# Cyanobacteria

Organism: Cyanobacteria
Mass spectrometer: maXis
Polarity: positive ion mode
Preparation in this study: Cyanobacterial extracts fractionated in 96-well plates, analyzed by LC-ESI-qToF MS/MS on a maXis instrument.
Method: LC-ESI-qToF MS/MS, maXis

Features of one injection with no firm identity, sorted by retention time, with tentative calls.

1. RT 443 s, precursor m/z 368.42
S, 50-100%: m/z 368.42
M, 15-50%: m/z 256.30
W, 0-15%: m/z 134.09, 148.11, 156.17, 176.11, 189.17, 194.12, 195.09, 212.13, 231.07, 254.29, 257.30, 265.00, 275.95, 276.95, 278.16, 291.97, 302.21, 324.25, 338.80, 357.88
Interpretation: Likely formula C25H54N ([M]+, ion C25H54N+).

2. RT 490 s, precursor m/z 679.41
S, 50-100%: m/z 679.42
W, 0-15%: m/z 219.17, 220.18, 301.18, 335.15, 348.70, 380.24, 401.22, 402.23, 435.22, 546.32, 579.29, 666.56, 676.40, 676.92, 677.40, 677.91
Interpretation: Ion formula probably C39H60NaO8+.

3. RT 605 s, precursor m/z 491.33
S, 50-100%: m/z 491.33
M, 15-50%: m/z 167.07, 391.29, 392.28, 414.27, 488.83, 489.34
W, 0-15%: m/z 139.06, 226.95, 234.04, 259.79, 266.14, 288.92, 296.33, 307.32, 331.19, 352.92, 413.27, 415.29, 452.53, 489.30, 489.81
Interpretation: Ion formula probably C29H48O4P+. Another ion of the same compound would help confirm this.

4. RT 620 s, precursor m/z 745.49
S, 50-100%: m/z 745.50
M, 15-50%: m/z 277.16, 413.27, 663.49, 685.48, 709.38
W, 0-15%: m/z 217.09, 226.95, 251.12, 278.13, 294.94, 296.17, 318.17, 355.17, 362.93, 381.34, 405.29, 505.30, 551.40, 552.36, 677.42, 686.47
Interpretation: Ion formula probably C38H74KO11+. Another ion of the same compound would help confirm this.

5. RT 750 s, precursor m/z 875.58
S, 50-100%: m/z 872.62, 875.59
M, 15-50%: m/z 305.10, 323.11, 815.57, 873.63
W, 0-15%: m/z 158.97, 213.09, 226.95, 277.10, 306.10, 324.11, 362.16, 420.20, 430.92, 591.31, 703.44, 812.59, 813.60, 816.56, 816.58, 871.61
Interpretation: Ion formula probably C48H84NaO12+.
